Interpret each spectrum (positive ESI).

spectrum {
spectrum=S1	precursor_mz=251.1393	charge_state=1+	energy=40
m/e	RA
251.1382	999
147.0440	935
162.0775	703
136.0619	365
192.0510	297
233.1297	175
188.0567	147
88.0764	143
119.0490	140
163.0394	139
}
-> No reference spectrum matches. No confident formula. Precursor loses H2O to 233.1297. By mass alone: 88.0764 C4H10NO+. Observed at 5.0 min.

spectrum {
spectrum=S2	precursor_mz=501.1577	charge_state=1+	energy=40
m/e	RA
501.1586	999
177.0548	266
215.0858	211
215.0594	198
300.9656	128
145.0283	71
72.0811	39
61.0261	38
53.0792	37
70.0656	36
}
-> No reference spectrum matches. No confident formula. By mass alone: 72.0811 C4H10N+, 70.0656 C4H8N+. Observed at 5.0 min.

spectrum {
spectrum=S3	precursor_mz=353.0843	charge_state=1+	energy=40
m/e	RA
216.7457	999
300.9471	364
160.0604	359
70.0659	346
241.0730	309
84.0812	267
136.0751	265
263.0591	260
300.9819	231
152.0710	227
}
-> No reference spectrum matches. No confident formula. By mass alone: 152.0710 C8H10NO2+, 84.0812 C5H10N+, 70.0659 C4H8N+. Possible markers: 84.0812 (lysine or pipecolate immonium), 70.0659 (proline immonium). Observed at 5.0 min.

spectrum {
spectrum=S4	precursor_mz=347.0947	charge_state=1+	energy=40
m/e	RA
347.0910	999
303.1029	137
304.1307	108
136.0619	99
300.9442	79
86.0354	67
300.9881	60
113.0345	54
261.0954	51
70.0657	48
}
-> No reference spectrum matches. No confident formula. Precursor loses C3H2O3 to 261.0954. By mass alone: 113.0345 C4H5N2O2+, 70.0657 C4H8N+. Possible markers: 70.0657 (proline immonium). Observed at 5.0 min.

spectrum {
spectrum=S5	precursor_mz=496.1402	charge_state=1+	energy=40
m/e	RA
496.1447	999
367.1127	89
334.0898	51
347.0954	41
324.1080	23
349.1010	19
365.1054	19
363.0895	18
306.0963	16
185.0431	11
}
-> Ion C20H27NNaO12+, likely [M+Na]+ of C20H27NO12; structure open. (p = 0.82). Observed at 5.0 min.

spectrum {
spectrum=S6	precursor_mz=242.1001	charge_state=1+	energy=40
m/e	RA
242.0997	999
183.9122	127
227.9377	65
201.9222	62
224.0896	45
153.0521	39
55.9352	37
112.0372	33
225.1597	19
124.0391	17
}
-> Composition C9H17NNaO5+; not identified further. Observed at 5.0 min.

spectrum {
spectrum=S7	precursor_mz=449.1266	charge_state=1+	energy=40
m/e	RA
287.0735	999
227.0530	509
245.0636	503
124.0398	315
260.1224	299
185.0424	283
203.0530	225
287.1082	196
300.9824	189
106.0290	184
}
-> Ion formula probably C16H26NaO13+. Another ion of the same compound would help confirm this. (p = 0.82) The spectrum may be mixed. Observed at 5.0 min.

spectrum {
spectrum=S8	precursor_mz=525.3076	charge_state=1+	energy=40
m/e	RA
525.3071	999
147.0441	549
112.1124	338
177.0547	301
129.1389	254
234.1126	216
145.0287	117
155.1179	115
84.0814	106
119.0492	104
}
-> Tentatively COc1cc(C=CC(=O)N(CCCNCCCCNCCCN)C(=O)C=Cc2ccc(O)cc2)ccc1O or a related isomer (C29H40N4O5, [M+H]+). (p = 0.52). Observed at 5.0 min.
Chance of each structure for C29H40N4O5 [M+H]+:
- COc1cc(C=CC(=O)N(CCCNCCCCNCCCN)C(=O)C=Cc2ccc(O)cc2)ccc1O: 0.35
- other: 0.65

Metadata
Species: Triticum aestivum
MS platform: Thermo Q Exactive HF-X Orbitrap
Material: grain
Method: positive polarity, C18
Strain: Zhengmai 7698
Extract: 80% methanol
Run details: cultivar: ZM7698; sample source: wheat grains
Project: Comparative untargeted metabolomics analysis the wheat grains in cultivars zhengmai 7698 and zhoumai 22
